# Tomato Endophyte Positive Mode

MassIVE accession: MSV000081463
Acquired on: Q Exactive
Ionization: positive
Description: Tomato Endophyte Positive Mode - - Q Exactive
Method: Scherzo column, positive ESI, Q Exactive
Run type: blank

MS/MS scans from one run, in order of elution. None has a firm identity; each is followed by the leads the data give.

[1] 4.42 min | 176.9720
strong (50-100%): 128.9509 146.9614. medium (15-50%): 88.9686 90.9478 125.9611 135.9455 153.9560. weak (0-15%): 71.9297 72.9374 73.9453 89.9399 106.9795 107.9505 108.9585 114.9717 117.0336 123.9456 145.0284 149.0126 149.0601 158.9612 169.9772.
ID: Reads as inorganic or metal-containing ion. (p = 0.80)

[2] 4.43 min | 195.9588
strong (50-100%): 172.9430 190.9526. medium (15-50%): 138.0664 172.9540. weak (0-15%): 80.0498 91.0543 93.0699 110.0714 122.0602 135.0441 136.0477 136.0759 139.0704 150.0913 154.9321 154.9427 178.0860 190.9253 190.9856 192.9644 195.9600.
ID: No annotation.

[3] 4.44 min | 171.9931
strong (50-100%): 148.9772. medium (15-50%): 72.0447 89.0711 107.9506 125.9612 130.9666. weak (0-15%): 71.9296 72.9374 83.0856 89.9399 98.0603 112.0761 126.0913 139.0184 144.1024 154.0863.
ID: Probably not a sample metabolite as such: iron adduct ion, FeC4H8N2O2+. (p = 0.90)

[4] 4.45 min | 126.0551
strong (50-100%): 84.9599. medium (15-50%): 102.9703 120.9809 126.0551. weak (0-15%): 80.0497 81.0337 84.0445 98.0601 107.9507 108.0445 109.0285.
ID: Fragment formulas: 109.0285 C6H5O2+, 108.0445 C6H6NO+, 80.0497 C5H6N+. C6H8NO2+; most likely C6H7NO2 as [M+H]+. No structure assigned. Much of the strong signal is not assigned to this ion.

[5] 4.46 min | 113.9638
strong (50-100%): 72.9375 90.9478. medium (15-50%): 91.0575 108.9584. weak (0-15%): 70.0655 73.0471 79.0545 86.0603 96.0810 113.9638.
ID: Probably not a sample metabolite as such: iron adduct ion, FeC2H4NO+. (p = 0.97)

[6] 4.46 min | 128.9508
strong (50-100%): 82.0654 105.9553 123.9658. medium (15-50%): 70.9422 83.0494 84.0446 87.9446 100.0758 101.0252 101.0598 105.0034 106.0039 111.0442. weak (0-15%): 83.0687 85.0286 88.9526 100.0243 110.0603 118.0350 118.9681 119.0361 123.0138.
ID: No annotation.

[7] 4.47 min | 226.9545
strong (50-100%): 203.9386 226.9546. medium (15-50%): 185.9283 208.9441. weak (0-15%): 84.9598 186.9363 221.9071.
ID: Reads as inorganic or metal-containing ion. (p = 0.80)

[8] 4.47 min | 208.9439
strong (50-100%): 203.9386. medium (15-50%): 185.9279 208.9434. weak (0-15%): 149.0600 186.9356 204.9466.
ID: Reads as inorganic or metal-containing ion. (p = 0.80)
